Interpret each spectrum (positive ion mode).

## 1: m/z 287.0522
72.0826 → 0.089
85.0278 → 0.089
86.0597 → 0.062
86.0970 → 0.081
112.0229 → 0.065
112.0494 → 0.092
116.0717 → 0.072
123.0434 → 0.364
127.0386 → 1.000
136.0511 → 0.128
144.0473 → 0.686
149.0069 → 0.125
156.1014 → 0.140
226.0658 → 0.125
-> Small ions: 112.0494 C4H6N3O+, 86.0970 C5H12N+, 86.0597 C4H8NO+, 85.0278 C4H5O2+. Eluted at 29 s.

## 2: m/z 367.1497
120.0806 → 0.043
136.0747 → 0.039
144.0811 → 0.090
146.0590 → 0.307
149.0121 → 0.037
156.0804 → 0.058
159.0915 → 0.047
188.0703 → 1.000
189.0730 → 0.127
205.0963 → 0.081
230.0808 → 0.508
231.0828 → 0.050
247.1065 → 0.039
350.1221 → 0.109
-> [M+H]+ of C17H22N2O7; a weak lead is 1-beta-D-Glucopyranosyl-L-tryptophan, NC(Cc1cn(C2OC(CO)C(O)C(O)C2O)c2ccccc12)C(=O)O or something close to it. Confidence 0.62. Eluted at 31 s.
Peak formulas, by exact mass: m/z 350.1221 C17H20NO7+ (NH3 lost); m/z 230.0808 C13H12NO3+; m/z 205.0963 C11H13N2O2+; m/z 188.0703 C11H10NO2+; m/z 159.0915 C10H11N2+; m/z 156.0804 C11H10N+; m/z 146.0590 C9H8NO+; m/z 144.0811 C10H10N+; m/z 120.0806 C8H10N+
Possible structures for C17H22N2O7 [M+H]+ (probability): Tryptophan 2-C-mannoside, NC(Cc1c(C2OC(CO)C(O)C(O)C2O)[nH]c2ccccc12)C(=O)O 0.29; 1-beta-D-Glucopyranosyl-L-tryptophan, NC(Cc1cn(C2OC(CO)C(O)C(O)C2O)c2ccccc12)C(=O)O 0.09; NC(Cc1c[nH]c2ccccc12)C(=O)OC1C(O)OC(CO)C(O)C1O 0.04; something else 0.58

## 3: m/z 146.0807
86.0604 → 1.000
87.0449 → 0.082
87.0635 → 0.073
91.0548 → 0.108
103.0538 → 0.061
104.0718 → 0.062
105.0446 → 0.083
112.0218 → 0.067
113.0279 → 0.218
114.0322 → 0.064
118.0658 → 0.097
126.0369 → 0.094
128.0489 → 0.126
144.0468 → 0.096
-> Tentatively 4-acetamidobutanoate, CC(=O)NCCCC(=O)O (C6H11NO3, [M+H]+). Likely class: Carboxylic acids and derivatives. Confidence 0.59. Eluted at 32 s.
Peak formulas, by exact mass: m/z 86.0604 C4H8NO+ (C2H4O2 lost)
Possible structures for C6H11NO3 [M+H]+ (probability): 4-acetamidobutanoate, CC(=O)NCCCC(=O)O 0.59; something else 0.41

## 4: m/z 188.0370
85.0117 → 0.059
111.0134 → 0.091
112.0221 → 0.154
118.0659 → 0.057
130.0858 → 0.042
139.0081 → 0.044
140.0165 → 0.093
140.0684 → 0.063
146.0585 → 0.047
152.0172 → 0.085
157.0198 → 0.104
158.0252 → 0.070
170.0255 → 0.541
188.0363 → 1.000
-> Best ion formula, uncertain: C7H10NO3S+. The call may need more than this one scan. Eluted at 33 s.

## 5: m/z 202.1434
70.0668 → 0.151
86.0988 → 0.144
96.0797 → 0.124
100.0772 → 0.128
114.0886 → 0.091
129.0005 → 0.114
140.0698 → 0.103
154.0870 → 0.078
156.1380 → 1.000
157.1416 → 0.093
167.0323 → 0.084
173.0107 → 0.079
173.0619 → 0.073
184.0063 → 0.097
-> C10H20NO3+; most likely C10H19NO3 as [M+H]+. No structure assigned. Likely class: Carboxylic acids and derivatives. A better scan would help confirm this. Confidence 0.92. Eluted at 35 s.
Peak formulas, by exact mass: m/z 156.1380 C9H18NO+ (CH2O2 lost); m/z 140.0698 C7H10NO2+ (C3H10O lost); m/z 96.0797 C6H10N+
Possible structures for C10H19NO3 [M+H]+ (probability): CC(=O)C(C)NC(CC(C)C)C(=O)O (in silico) 0.07; CCC(C)C(NC(C)C(C)=O)C(=O)O (in silico) 0.06; something else 0.87

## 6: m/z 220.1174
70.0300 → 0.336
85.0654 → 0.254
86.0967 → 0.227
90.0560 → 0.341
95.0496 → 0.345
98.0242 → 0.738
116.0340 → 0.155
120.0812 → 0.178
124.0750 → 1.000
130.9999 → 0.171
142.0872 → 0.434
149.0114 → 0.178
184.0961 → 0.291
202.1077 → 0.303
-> Tentatively pantothenic acid, CC(C)(CO)C(O)C(=O)NCCC(=O)O (C9H17NO5, [M+H]+). Confidence 0.64. Eluted at 36 s.
Peak formulas, by exact mass: m/z 202.1077 C9H16NO4+ (H2O lost); m/z 184.0961 C9H14NO3+ (2 H2O lost); m/z 124.0750 C7H10NO+ (C2H8O4 lost); m/z 120.0812 C8H10N+; m/z 116.0340 C4H6NO3+; m/z 98.0242 C4H4NO2+; m/z 95.0496 C6H7O+; m/z 86.0967 C5H12N+; m/z 85.0654 C5H9O+
Possible structures for C9H17NO5 [M+H]+ (probability): pantothenic acid, CC(C)(CO)C(O)C(=O)NCCC(=O)O 0.64; 3-[(3,5-dihydroxy-3-methylpentanoyl)amino]propanoic acid, CC(O)(CCO)CC(=O)NCCC(=O)O 0.08; 3-[(2,4-dihydroxy-4-methylpentanoyl)amino]propanoic acid, CC(C)(O)CC(O)C(=O)NCCC(=O)O 0.04; 3-[(2,5-dihydroxy-4-methylpentanoyl)amino]propanoic acid, CC(CO)CC(O)C(=O)NCCC(=O)O 0.04; something else 0.20

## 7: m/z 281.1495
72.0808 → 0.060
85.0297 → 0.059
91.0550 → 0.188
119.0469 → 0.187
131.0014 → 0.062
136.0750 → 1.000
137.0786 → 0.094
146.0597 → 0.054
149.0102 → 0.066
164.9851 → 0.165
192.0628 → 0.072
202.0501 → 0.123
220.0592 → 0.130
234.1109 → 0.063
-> C14H21N2O4+; most likely C14H20N2O4 as [M+H]+. No structure assigned. A better scan would help confirm this. Confidence 0.90. Eluted at 40 s.
Peak formulas, by exact mass: m/z 234.1109 C13H16NO3+ (CH5NO lost); m/z 146.0597 C9H8NO+; m/z 136.0750 C8H10NO+; m/z 91.0550 C7H7+; m/z 72.0808 C4H10N+

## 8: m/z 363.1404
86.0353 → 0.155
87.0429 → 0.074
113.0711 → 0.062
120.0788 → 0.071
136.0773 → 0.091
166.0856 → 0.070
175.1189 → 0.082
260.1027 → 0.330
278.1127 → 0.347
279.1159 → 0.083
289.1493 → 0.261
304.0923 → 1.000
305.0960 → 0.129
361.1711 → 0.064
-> Small ions: 113.0711 C5H9N2O+, 87.0429 C4H7O2+. Eluted at 42 s.

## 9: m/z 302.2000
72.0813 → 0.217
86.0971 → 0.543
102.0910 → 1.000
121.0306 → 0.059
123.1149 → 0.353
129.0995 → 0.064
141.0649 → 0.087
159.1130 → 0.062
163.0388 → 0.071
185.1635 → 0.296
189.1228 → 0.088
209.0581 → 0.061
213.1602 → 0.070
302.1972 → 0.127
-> Small ions: 86.0971 C5H12N+, 72.0813 C4H10N+. Eluted at 50 s.

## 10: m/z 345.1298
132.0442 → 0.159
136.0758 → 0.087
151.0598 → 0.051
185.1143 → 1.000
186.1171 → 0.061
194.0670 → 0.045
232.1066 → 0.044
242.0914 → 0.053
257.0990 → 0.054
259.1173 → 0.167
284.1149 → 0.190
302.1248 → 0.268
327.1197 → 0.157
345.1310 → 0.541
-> Precursor loses H2O to 327.1197, HNCO to 302.1248. Small ions: 136.0758 C8H10NO+. Eluted at 54 s.

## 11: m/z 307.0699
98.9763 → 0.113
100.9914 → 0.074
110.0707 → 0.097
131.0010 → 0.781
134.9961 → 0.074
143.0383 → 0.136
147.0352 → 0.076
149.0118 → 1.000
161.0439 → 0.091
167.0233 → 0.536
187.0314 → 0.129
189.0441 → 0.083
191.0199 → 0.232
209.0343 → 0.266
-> Reads as calcium adduct ion (CaC10H19O8+). Confidence 0.90. Eluted at 72 s.

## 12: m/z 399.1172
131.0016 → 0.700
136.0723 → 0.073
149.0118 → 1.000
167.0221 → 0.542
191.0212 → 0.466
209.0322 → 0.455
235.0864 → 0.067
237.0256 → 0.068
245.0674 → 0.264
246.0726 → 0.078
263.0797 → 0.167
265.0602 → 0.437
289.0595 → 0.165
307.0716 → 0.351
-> Likely metal adduct ion. Confidence 0.59. Eluted at 80 s.

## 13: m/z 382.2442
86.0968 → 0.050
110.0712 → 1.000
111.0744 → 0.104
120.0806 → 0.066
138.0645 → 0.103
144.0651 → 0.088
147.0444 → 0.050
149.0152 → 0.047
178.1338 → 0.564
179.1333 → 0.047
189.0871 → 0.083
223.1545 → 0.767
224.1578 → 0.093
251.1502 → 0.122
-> [M+H]+ of C18H31N5O4; a weak lead is CCC(C)C(NC(=O)C(NC(=O)C(N)Cc1cnc[nH]1)C(C)CC)C(=O)O or something close to it. Confidence 0.52. Eluted at 85 s.
Peak formulas, by exact mass: m/z 251.1502 C12H19N4O2+; m/z 223.1545 C11H19N4O+; m/z 189.0871 C7H13N2O4+; m/z 178.1338 C10H16N3+; m/z 147.0444 C9H7O2+; m/z 144.0651 C6H10NO3+; m/z 120.0806 C8H10N+; m/z 110.0712 C5H8N3+; m/z 86.0968 C5H12N+
Possible structures for C18H31N5O4 [M+H]+ (probability): CC(C)CC(NC(=O)C(CC(C)C)NC(=O)C(N)Cc1cnc[nH]1)C(=O)O 0.16; CCC(C)C(NC(=O)C(CC(C)C)NC(=O)C(N)Cc1cnc[nH]1)C(=O)O 0.08; CCC(C)C(NC(=O)C(NC(=O)C(N)Cc1cnc[nH]1)C(C)CC)C(=O)O 0.08; CCC(C)C(NC(=O)C(N)Cc1cnc[nH]1)C(=O)NC(CC(C)C)C(=O)O 0.06; something else 0.62

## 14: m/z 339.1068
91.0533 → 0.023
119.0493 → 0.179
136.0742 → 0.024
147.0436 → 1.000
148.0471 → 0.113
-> [M+H]+ of C16H18O8; a weak lead is 4-P-Coumaroylquinic acid, O=C(C=Cc1ccc(O)cc1)OC1C(O)CC(O)(C(=O)O)CC1O or something close to it. Confidence 0.58. Eluted at 87 s.
Peak formulas, by exact mass: m/z 147.0436 C9H7O2+; m/z 119.0493 C8H7O+
Possible structures for C16H18O8 [M+H]+ (probability): O=C(C=Cc1ccc(O)cc1)OC1CC(O)(C(=O)O)CC(O)C1O 0.30; 4-P-Coumaroylquinic acid, O=C(C=Cc1ccc(O)cc1)OC1C(O)CC(O)(C(=O)O)CC1O 0.12; something else 0.58

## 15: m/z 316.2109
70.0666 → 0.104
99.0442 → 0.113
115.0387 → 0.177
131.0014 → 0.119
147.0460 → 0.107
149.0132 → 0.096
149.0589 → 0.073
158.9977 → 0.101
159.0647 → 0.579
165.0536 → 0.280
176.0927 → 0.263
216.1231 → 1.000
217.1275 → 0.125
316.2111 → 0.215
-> C16H30NO5+; most likely C16H29NO5 as [M+H]+. No structure assigned. Confidence 0.80. Eluted at 87 s.
Peak formulas, by exact mass: m/z 316.2111 C16H30NO5+ precursor; m/z 216.1231 C10H18NO4+; m/z 165.0536 C9H9O3+; m/z 159.0647 C7H11O4+; m/z 149.0589 C9H9O2+; m/z 115.0387 C5H7O3+; m/z 99.0442 C5H7O2+
Possible structures for C16H29NO5 [M+H]+ (probability): COC(=O)CCC(=O)OCCN1C(C)(C)CC(O)CC1(C)C 0.44; C=C(CC(=O)OC)OOCCN1C(C)(C)CC(O)CC1(C)C 0.19; something else 0.37

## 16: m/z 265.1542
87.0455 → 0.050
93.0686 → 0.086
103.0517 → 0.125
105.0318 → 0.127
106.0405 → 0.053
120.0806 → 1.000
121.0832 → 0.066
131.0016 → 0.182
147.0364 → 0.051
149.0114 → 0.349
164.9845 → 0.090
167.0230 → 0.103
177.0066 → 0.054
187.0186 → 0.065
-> Formula candidates: C14H21N2O3+ 0.16. Small ions: 120.0806 C8H10N+. Eluted at 96 s.

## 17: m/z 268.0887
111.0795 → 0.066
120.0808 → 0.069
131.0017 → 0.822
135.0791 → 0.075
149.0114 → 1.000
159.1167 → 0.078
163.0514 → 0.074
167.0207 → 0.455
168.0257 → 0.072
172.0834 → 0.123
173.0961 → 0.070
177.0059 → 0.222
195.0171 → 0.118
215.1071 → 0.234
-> No confident match or formula. Eluted at 101 s.

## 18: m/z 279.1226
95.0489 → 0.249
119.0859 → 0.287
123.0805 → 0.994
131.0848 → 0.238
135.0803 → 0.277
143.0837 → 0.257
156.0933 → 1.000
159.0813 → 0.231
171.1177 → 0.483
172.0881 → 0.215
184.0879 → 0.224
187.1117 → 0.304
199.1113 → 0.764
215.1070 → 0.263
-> C15H19O5+; most likely C15H18O5 as [M+H]+. No structure assigned. Confidence 0.90. Eluted at 109 s.
Peak formulas, by exact mass: m/z 215.1070 C14H15O2+ (CH2O2 + H2O lost); m/z 199.1113 C14H15O+ (CH4O4 lost); m/z 187.1117 C13H15O+ (C2H4O4 lost); m/z 184.0879 C13H12O+•; m/z 172.0881 C12H12O+•; m/z 156.0933 C12H12+•; m/z 135.0803 C9H11O+; m/z 131.0848 C10H11+; m/z 123.0805 C8H11O+; m/z 119.0859 C9H11+; m/z 95.0489 C6H7O+

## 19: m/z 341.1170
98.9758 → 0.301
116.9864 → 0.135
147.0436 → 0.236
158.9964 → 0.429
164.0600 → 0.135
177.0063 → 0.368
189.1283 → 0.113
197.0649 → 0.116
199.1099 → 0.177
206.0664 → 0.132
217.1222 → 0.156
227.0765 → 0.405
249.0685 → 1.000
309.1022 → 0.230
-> Reads as calcium adduct ion (CaC17H21N2O3+). Confidence 0.57. Eluted at 111 s.

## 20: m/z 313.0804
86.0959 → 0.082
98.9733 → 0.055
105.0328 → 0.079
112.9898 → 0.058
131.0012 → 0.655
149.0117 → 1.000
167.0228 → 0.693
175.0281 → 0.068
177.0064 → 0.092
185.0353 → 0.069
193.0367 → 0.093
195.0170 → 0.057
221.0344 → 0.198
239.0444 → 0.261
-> Likely metal adduct ion. Confidence 0.83. Eluted at 113 s.

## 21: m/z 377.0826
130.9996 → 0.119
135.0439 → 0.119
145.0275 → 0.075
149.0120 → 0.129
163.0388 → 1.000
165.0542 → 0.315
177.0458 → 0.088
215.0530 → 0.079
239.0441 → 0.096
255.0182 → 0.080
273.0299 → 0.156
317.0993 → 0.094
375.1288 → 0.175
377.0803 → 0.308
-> Tentatively Chlorogenic Acid, O=C(C=Cc1ccc(O)c(O)c1)OC1CC(O)(C(=O)O)CC(O)C1O (C16H18O9, [M+Na]+). Confidence 0.66. Eluted at 122 s.
Peak formulas, by exact mass: m/z 377.0803 C16H18NaO9+ precursor; m/z 215.0530 C7H12NaO6+; m/z 165.0542 C9H9O3+; m/z 163.0388 C9H7O3+; m/z 145.0275 C9H5O2+; m/z 135.0439 C8H7O2+
Possible structures for C16H18O9 [M+Na]+ (probability): Chlorogenic Acid, O=C(C=Cc1ccc(O)c(O)c1)OC1CC(O)(C(=O)O)CC(O)C1O 0.66; Cryptochlorogenic acid, O=C(C=Cc1ccc(O)c(O)c1)OC1C(O)CC(O)(C(=O)O)CC1O 0.15; 1-Caffeoylquinic acid, O=C(C=Cc1ccc(O)c(O)c1)OC1(C(=O)O)CC(O)C(O)C(O)C1 0.03; something else 0.16

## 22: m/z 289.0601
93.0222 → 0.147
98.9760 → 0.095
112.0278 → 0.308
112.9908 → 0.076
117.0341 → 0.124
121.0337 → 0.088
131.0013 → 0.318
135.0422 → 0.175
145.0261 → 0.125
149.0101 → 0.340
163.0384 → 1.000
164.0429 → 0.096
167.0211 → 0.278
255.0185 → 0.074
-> Reads as calcium adduct ion (CaC10H17O7+). Confidence 0.69. Eluted at 123 s.

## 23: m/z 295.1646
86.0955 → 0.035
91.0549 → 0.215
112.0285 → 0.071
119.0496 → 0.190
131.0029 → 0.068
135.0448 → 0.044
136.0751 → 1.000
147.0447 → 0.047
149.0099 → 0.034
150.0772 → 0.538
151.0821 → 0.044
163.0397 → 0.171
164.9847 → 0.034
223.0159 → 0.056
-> C15H23N2O4+; most likely C15H22N2O4 as [M+H]+. No structure assigned. Likely class: Carboxylic acids and derivatives. Confidence 0.95. Eluted at 125 s.
Peak formulas, by exact mass: m/z 147.0447 C9H7O2+; m/z 136.0751 C8H10NO+; m/z 119.0496 C8H7O+; m/z 91.0549 C7H7+
Possible structures for C15H22N2O4 [M+H]+ (probability): H-Tyr-Ile-OH, CCC(C)C(NC(=O)C(N)Cc1ccc(O)cc1)C(=O)O 0.23; H-Tyr-Leu-OH, CC(C)CC(NC(=O)C(N)Cc1ccc(O)cc1)C(=O)O 0.12; something else 0.65

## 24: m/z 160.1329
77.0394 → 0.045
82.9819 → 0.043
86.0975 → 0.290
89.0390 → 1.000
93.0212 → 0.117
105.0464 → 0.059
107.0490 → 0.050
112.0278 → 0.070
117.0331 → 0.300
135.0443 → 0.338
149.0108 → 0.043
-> Best ion formula, uncertain: C8H18NO2+. Some main peaks are unassigned, so the spectrum may be mixed. Eluted at 127 s.

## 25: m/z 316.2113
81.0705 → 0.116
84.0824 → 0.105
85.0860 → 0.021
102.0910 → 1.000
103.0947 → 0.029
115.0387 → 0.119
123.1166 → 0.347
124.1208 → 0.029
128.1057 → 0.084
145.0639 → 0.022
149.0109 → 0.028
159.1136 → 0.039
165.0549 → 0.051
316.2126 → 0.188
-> C16H30NO5+; most likely C16H29NO5 as [M+H]+. No structure assigned. Likely class: Fatty Acyls. Confidence 0.89. Eluted at 140 s.
Peak formulas, by exact mass: m/z 316.2126 C16H30NO5+ precursor; m/z 165.0549 C9H9O3+; m/z 123.1166 C9H15+; m/z 115.0387 C5H7O3+; m/z 102.0910 C5H12NO+; m/z 81.0705 C6H9+
Possible structures for C16H29NO5 [M+H]+ (probability): COC(=O)CCC(=O)OCCN1C(C)(C)CC(O)CC1(C)C 0.11; CC1(C)CC(OC(=O)CCCC(=O)O)CC(C)(C)N1CCO (in silico) 0.03; COC(=O)CCC(=O)OC1CC(C)(C)N(CCO)C(C)(C)C1 (in silico) 0.03; something else 0.83

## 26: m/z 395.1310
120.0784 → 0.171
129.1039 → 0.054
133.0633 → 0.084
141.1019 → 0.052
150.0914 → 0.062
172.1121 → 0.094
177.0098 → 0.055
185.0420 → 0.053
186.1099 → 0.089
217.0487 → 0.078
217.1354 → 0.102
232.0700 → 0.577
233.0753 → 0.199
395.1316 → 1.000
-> [M+Na]+ of C17H24O9; a weak lead is Syringin, COc1cc(C=CCO)cc(OC)c1OC1OC(CO)C(O)C(O)C1O or something close to it. Confidence 0.68. Eluted at 141 s.
Peak formulas, by exact mass: m/z 395.1316 C17H24NaO9+ precursor; m/z 232.0700 C11H13NaO4+•; m/z 217.0487 C12H9O4+; m/z 185.0420 C6H10NaO5+
Possible structures for C17H24O9 [M+Na]+ (probability): Syringin, COc1cc(C=CCO)cc(OC)c1OC1OC(CO)C(O)C(O)C1O 0.10; COc1ccc(C=CCO)c(OC)c1OC1OC(CO)C(O)C(O)C1O 0.10; COc1cc(C=CCO)cc(CO)c1OC1OC(CO)C(O)C(O)C1O 0.09; COc1cc(C=CCO)c(OC)c(OC2OC(CO)C(O)C(O)C2O)c1 0.03; something else 0.68

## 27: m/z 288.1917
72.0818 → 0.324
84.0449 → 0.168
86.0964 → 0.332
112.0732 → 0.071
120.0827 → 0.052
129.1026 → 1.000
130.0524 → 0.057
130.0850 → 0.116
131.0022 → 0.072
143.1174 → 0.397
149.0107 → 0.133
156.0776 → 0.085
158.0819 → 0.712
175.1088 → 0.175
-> C13H26N3O4+; most likely C13H25N3O4 as [M+H]+. No structure assigned. Likely class: Carboxylic acids and derivatives. A better scan would help confirm this. Confidence 0.93. Eluted at 143 s.
Peak formulas, by exact mass: m/z 143.1174 C7H15N2O+; m/z 129.1026 C6H13N2O+; m/z 86.0964 C5H12N+; m/z 84.0449 C4H6NO+
Possible structures for C13H25N3O4 [M+H]+ (probability): Gly-Val-Leu, CC(C)CC(NC(=O)C(NC(=O)CN)C(C)C)C(=O)O 0.28; Gly-Val-Ile, CCC(C)C(NC(=O)C(NC(=O)CN)C(C)C)C(=O)O 0.07; something else 0.65

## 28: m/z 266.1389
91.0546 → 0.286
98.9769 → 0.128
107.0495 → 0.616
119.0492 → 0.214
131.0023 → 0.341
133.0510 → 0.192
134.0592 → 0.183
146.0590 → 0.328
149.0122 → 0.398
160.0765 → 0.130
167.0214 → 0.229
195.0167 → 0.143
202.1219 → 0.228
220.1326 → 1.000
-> Precursor loses CH2O2 to 220.1326, CH2O2 + H2O to 202.1219. Small ions: 107.0495 C7H7O+, 91.0546 C7H7+. Eluted at 144 s.

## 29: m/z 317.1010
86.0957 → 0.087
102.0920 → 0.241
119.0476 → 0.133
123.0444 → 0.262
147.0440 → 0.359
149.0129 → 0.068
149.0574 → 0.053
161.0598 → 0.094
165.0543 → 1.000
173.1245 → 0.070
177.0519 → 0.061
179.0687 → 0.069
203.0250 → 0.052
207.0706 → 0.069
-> Best ion formula, uncertain: C17H17O6+. A better scan would help confirm this. Confidence 0.86. Eluted at 145 s.
Peak formulas, by exact mass: m/z 165.0543 C9H9O3+; m/z 161.0598 C10H9O2+; m/z 147.0440 C9H7O2+; m/z 123.0444 C7H7O2+

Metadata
Source given for the study: food metagenome
Instrument: maXis
Sample: extract: methanol; material: supernatant from fermenting juice; latitude and longitude as deposited: 33.07 N, 116.59 W; time: day 18 of fermentation; method: C18 reverse phase, positive ESI, maXis Impact HD; strain: apple variety Ribston Pippen
Title: GFOP - Food - Plate1-26;28
